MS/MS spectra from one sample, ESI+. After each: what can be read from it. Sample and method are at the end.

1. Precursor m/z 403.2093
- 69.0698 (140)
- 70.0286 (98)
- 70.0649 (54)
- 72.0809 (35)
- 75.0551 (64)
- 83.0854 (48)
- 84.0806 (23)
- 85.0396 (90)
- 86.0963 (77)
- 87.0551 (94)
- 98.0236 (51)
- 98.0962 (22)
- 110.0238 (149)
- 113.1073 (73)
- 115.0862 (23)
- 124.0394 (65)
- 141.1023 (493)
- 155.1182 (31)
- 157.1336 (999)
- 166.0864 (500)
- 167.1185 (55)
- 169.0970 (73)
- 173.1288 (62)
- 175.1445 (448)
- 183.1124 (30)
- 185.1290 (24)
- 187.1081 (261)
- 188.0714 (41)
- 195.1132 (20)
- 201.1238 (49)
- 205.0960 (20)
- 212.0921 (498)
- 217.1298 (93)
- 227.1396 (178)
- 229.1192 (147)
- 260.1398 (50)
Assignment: Fragments with one fitting formula: 173.1288 C8H17N2O2+, 169.0970 C8H13N2O2+, 166.0864 C9H12NO2+, 157.1336 C8H17N2O+, 141.1023 C7H13N2O+, 124.0394 C6H6NO2+, 113.1073 C6H13N2+, 110.0238 C5H4NO2+, 98.0236 C4H4NO2+, 87.0551 C3H7N2O+, 86.0963 C5H12N+, 85.0396 C3H5N2O+, 75.0551 C2H7N2O+, 70.0649 C4H8N+, 70.0286 C3H4NO+, 69.0698 C5H9+. Formula candidates: C19H27N6O4+ (100% of fragment height). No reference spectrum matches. Elutes at 211 s.

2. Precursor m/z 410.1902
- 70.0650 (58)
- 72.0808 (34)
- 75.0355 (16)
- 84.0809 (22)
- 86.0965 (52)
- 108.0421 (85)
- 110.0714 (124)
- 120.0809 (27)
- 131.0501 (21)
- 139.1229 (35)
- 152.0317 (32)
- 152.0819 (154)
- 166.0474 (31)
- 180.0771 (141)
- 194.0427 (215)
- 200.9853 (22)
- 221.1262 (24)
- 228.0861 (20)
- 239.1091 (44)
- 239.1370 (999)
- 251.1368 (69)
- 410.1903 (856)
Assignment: Best ion formula, uncertain: C17H29N3NaO7+. Estimated probability 0.73. Elutes at 213 s.
Peak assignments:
  70.0650: C4H8N+
  86.0965: C5H12N+
  108.0421: C4H7NNaO+
  110.0714: C5H8N3+
  152.0819: C7H10N3O+
  180.0771: C8H10N3O2+
  194.0427: C7H9NNaO4+
  239.1370: C10H20N2NaO3+
  251.1368: C11H20N2NaO3+
  410.1903: precursor
Chance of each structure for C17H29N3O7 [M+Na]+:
  CC(C)CCNC(=O)C(CC(=O)O)N(C)C(=O)C(C)NC(=O)CCC(=O)O, p=0.35
  other, p=0.65

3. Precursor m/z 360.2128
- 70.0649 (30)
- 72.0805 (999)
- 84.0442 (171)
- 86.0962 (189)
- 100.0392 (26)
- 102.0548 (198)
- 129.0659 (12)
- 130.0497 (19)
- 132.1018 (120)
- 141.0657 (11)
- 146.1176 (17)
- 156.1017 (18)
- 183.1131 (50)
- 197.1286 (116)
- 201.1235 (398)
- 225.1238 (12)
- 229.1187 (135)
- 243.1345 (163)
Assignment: Tentatively Glu-Val-Leu, CC(C)CC(NC(=O)C(NC(=O)C(N)CCC(=O)O)C(C)C)C(=O)O or a related isomer (C16H29N3O6, [M+H]+). Class: Polypeptides. Estimated probability 0.52. Elutes at 204 s.
Peak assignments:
  72.0805: C4H10N+
  84.0442: C4H6NO+
  86.0962: C5H12N+
  102.0548: C4H8NO2+
  132.1018: C6H14NO2+
  183.1131: C9H15N2O2+
  197.1286: C10H17N2O2+
  201.1235: C9H17N2O3+
  229.1187: C10H17N2O4+
  243.1345: C11H19N2O4+
Chance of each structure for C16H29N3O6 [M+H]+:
  Glu-Val-Ile, CCC(C)C(NC(=O)C(NC(=O)C(N)CCC(=O)O)C(C)C)C(=O)O, p=0.30
  Glu-Val-Leu, CC(C)CC(NC(=O)C(NC(=O)C(N)CCC(=O)O)C(C)C)C(=O)O, p=0.10
  other, p=0.60

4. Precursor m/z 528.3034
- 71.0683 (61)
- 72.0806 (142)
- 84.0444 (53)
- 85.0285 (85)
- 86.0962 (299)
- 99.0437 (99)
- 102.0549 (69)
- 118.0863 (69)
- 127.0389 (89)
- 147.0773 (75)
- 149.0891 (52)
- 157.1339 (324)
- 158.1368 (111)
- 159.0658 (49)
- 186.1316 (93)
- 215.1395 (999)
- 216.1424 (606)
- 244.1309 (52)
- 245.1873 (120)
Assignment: Fragments with one fitting formula: 157.1339 C8H17N2O+, 127.0389 C6H7O3+, 118.0863 C5H12NO2+, 102.0549 C4H8NO2+, 99.0437 C5H7O2+, 86.0962 C5H12N+, 85.0285 C4H5O2+, 84.0444 C4H6NO+, 72.0806 C4H10N+. Commonly read as 86.0962 (leucine or isoleucine immonium), though other structures fit. No confident formula. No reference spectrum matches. Elutes at 206 s.

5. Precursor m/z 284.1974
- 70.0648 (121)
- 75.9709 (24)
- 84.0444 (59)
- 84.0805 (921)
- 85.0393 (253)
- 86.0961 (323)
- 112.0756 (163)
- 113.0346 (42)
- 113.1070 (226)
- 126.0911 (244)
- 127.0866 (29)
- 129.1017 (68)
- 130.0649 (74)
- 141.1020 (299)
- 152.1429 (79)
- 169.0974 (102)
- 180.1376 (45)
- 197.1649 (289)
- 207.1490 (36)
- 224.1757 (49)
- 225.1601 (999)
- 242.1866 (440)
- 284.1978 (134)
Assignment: Ion C14H26N3O3+, likely [M+H]+ of C14H25N3O3; structure open. Estimated probability 0.76. Elutes at 214 s.
Peak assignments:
  70.0648: C4H8N+
  84.0444: C4H6NO+
  84.0805: C5H10N+
  85.0393: C3H5N2O+
  86.0961: C5H12N+
  112.0756: C6H10NO+
  113.0346: C4H5N2O2+
  113.1070: C6H13N2+
  126.0911: C7H12NO+
  129.1017: C6H13N2O+
  130.0649: C9H8N+
  141.1020: C7H13N2O+
  152.1429: C10H18N+
  169.0974: C8H13N2O2+
  180.1376: C11H18NO+
  197.1649: C11H21N2O+
  224.1757: C12H22N3O+
  225.1601: C12H21N2O2+
  242.1866: C12H24N3O2+
  284.1978: precursor
Chance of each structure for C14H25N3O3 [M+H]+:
  CC(=O)NCCCCC1NC(=O)C(CC(C)C)NC1=O (in silico), p=0.15
  other, p=0.85

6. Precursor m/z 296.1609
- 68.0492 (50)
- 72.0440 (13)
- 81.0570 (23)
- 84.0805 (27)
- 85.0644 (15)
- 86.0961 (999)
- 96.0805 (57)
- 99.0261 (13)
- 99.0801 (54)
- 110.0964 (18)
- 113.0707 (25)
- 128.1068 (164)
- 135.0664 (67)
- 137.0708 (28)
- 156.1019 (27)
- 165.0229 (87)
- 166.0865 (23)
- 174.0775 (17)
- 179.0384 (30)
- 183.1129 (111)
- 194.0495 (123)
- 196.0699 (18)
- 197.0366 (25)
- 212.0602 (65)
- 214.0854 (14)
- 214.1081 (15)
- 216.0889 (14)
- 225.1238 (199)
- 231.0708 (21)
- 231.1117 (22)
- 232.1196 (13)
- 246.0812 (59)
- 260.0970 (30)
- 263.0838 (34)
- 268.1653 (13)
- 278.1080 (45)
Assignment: Best ion formula, uncertain: C14H22N3O4+. Estimated probability 0.65. Elutes at 208 s.
Peak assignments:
  68.0492: C4H6N+
  86.0961: C5H12N+
  96.0805: C6H10N+
  99.0801: C6H11O+
  128.1068: C7H14NO+
  183.1129: C9H15N2O2+
  225.1238: C11H17N2O3+

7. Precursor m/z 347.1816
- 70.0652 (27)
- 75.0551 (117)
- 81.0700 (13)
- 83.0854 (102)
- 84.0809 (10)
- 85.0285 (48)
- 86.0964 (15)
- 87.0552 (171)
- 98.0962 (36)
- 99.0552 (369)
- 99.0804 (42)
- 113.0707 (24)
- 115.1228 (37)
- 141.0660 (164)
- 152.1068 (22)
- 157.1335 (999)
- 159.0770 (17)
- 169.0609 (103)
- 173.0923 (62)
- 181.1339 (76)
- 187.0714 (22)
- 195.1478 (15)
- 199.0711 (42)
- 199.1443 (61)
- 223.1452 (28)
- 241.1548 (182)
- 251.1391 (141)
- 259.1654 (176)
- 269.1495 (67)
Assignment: Best ion formula, uncertain: C15H27N2O7+. Estimated probability 0.66. Elutes at 211 s.
Peak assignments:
  75.0551: C2H7N2O+
  83.0854: C6H11+
  85.0285: C4H5O2+
  87.0552: C3H7N2O+
  99.0552: C4H7N2O+
  99.0804: C6H11O+
  141.0660: C6H9N2O2+
  157.1335: C8H17N2O+
  169.0609: C7H9N2O3+
  173.0923: C7H13N2O3+
  181.1339: C10H17N2O+
  199.0711: C8H11N2O4+
  199.1443: C10H19N2O2+
  241.1548: C12H21N2O3+
  251.1391: C13H19N2O3+
  259.1654: C12H23N2O4+
  269.1495: C13H21N2O4+

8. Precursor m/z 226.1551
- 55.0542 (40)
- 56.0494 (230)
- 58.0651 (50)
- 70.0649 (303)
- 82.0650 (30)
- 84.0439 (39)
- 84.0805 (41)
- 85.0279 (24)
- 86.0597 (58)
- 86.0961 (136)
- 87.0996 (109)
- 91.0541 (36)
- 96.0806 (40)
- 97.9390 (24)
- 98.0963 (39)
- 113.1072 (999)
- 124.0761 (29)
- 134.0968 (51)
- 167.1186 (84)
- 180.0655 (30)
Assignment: Ion C11H20N3O2+, likely [M+H]+ of C11H19N3O2; structure open. Estimated probability 0.73. Elutes at 202 s.
Peak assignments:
  55.0542: C4H7+
  56.0494: C3H6N+
  58.0651: C3H8N+
  70.0649: C4H8N+
  84.0805: C5H10N+
  86.0597: C4H8NO+
  86.0961: C5H12N+
  113.1072: C6H13N2+
  134.0968: C9H12N+
  167.1186: C9H15N2O+

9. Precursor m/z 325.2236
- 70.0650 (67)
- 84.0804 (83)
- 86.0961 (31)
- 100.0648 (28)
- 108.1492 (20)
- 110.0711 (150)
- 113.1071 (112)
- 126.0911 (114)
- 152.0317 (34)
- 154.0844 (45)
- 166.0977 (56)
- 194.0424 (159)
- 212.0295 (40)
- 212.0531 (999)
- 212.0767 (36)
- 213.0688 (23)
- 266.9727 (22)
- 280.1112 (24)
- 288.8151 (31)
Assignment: Fragments with one fitting formula: 126.0911 C7H12NO+, 113.1071 C6H13N2+, 110.0711 C5H8N3+, 84.0804 C5H10N+, 70.0650 C4H8N+. Commonly read as 110.0711 (histidine immonium), though other structures fit. No confident formula. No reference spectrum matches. Elutes at 208 s.

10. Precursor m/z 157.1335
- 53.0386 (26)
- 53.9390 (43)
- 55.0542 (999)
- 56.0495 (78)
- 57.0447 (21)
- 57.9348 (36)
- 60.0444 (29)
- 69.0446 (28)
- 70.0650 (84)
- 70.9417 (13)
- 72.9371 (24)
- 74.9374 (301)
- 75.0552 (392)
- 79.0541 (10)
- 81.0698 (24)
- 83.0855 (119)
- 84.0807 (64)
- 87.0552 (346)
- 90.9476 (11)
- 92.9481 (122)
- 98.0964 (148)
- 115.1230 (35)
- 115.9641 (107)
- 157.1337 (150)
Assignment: Ion C8H17N2O+, likely [M+H]+ of C8H16N2O; structure open. Estimated probability 0.82. Elutes at 213 s.
Peak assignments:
  55.0542: C4H7+
  56.0495: C3H6N+
  70.0650: C4H8N+
  75.0552: C2H7N2O+
  83.0855: C6H11+
  84.0807: C5H10N+
  87.0552: C3H7N2O+
  98.0964: C6H12N+
  157.1337: precursor

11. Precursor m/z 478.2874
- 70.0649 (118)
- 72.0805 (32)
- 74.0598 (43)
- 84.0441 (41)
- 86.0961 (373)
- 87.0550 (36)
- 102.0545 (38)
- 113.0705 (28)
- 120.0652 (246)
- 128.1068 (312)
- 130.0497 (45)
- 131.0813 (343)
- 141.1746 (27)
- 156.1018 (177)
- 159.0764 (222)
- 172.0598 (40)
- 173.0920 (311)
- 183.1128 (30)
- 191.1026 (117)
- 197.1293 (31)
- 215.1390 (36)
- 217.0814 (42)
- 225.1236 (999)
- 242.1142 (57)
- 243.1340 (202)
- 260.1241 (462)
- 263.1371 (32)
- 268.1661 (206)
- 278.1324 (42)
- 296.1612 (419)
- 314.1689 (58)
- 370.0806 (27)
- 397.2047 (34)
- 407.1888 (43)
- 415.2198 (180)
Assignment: Fragments with one fitting formula: 173.0920 C7H13N2O3+, 159.0764 C6H11N2O3+, 156.1018 C8H14NO2+, 131.0813 C5H11N2O2+, 128.1068 C7H14NO+, 120.0652 C4H10NO3+, 86.0961 C5H12N+, 70.0649 C4H8N+. Commonly read as 86.0961 (leucine or isoleucine immonium), though other structures fit. Formula candidates: C20H40N5O8+ (98% of fragment height). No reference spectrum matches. Elutes at 203 s.

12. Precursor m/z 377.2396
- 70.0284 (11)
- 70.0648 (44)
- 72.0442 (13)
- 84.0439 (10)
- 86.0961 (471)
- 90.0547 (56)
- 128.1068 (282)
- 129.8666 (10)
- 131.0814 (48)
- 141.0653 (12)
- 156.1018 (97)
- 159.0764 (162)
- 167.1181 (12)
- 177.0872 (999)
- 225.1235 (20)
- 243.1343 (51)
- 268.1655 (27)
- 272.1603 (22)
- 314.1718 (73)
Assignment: Formula candidates: C16H33N4O6+ (95% of fragment height). The first would be C16H32N4O6 as [M+H]+. Under C16H33N4O6+: main product ions: 314.1718 C14H24N3O5+, 243.1343 C11H19N2O4+, 177.0872 C6H13N2O4+, 159.0764 C6H11N2O3+, 156.1018 C8H14NO2+, 131.0814 C5H11N2O2+, 128.1068 C7H14NO+, 90.0547 C3H8NO2+, 86.0961 C5H12N+, 70.0648 C4H8N+. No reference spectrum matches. Elutes at 210 s.

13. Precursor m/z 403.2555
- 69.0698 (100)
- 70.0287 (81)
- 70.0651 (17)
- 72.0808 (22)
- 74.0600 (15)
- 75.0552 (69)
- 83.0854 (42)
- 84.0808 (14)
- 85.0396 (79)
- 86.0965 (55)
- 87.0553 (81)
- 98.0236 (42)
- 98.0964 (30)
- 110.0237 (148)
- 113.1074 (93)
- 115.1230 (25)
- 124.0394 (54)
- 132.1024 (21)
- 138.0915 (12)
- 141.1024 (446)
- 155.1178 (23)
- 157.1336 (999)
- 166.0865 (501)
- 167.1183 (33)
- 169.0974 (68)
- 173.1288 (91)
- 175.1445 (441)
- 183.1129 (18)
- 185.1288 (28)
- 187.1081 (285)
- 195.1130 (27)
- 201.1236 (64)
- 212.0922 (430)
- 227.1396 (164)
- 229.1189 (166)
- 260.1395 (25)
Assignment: Ion C18H35N4O6+, likely [M+H]+ of C18H34N4O6; structure open. Estimated probability 0.85. Elutes at 212 s.
Peak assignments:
  69.0698: C5H9+
  70.0287: C3H4NO+
  75.0552: C2H7N2O+
  83.0854: C6H11+
  85.0396: C3H5N2O+
  86.0965: C5H12N+
  87.0553: C3H7N2O+
  98.0236: C4H4NO2+
  110.0237: C5H4NO2+
  113.1074: C6H13N2+
  124.0394: C6H6NO2+
  141.1024: C7H13N2O+
  157.1336: C8H17N2O+
  166.0865: C9H12NO2+
  169.0974: C8H13N2O2+
  173.1288: C8H17N2O2+
  175.1445: C8H19N2O2+
  187.1081: C8H15N2O3+
  201.1236: C9H17N2O3+
  212.0922: C10H14NO4+
  227.1396: C11H19N2O3+
  229.1189: C10H17N2O4+

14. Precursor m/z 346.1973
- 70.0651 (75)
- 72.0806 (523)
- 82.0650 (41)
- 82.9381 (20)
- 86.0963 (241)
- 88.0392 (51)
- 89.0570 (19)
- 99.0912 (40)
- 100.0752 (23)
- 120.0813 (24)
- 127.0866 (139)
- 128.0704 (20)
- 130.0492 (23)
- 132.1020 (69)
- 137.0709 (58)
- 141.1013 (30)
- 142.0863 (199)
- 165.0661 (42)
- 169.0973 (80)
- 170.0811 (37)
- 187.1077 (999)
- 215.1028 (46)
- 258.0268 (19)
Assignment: Tentatively Asp-Val-Leu, CC(C)CC(NC(=O)C(NC(=O)C(N)CC(=O)O)C(C)C)C(=O)O or a related isomer (C15H27N3O6, [M+H]+). Class: Polypeptides. Estimated probability 0.50. Elutes at 200 s.
Peak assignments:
  70.0651: C4H8N+
  72.0806: C4H10N+
  82.0650: C5H8N+
  86.0963: C5H12N+
  88.0392: C3H6NO2+
  127.0866: C6H11N2O+
  132.1020: C6H14NO2+
  137.0709: C7H9N2O+
  142.0863: C7H12NO2+
  165.0661: C8H9N2O2+
  169.0973: C8H13N2O2+
  187.1077: C8H15N2O3+
  215.1028: C9H15N2O4+
Chance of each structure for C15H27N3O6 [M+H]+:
  Asp-Val-Leu, CC(C)CC(NC(=O)C(NC(=O)C(N)CC(=O)O)C(C)C)C(=O)O, p=0.17
  Asp-Val-Ile, CCC(C)C(NC(=O)C(NC(=O)C(N)CC(=O)O)C(C)C)C(=O)O, p=0.08
  other, p=0.75

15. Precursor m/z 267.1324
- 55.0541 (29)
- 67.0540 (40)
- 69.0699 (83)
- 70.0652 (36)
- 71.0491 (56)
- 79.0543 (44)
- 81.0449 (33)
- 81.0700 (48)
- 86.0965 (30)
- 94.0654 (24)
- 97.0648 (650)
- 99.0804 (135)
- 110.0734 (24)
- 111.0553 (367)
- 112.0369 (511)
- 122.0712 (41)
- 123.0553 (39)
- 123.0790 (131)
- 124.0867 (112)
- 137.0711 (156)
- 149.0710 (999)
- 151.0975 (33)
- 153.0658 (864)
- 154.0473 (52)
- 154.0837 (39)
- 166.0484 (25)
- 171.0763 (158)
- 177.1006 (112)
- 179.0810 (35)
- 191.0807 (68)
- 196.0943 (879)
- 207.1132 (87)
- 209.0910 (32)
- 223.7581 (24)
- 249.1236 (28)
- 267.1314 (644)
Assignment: Fragments with one fitting formula: 171.0763 C7H11N2O3+, 153.0658 C7H9N2O2+, 137.0711 C7H9N2O+, 124.0867 C6H10N3+, 111.0553 C5H7N2O+, 99.0804 C6H11O+, 97.0648 C6H9O+, 71.0491 C4H7O+, 69.0699 C5H9+. No confident formula. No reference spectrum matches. Elutes at 207 s.

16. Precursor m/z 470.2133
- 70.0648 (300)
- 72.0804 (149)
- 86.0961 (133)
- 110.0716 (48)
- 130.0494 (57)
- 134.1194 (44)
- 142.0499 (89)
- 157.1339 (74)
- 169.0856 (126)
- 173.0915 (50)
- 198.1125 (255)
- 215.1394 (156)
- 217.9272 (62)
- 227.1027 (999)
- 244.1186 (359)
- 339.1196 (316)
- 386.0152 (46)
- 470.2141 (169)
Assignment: Formula candidates: C21H32N3O9+ (90% of fragment height). Under C21H32N3O9+: fragment formulas: 339.1196 C15H19N2O7+, 244.1186 C11H18NO5+, 227.1027 C10H15N2O4+, 215.1394 C10H19N2O3+, 198.1125 C10H16NO3+, 173.0915 C7H13N2O3+, 169.0856 C9H13O3+, 157.1339 C8H17N2O+, 142.0499 C6H8NO3+, 130.0494 C5H8NO3+, 110.0716 C5H8N3+, 86.0961 C5H12N+, 72.0804 C4H10N+, 70.0648 C4H8N+. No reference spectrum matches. Elutes at 205 s.

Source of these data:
Organism or sample type: Amycolatopsis japonicum
Instrument: Orbitrap ID-X
Study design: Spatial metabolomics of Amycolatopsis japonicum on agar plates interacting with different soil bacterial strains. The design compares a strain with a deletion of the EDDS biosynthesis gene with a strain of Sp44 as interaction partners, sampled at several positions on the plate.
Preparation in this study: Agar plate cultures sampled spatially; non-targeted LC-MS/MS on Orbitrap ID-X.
Setting: agar plate
Project: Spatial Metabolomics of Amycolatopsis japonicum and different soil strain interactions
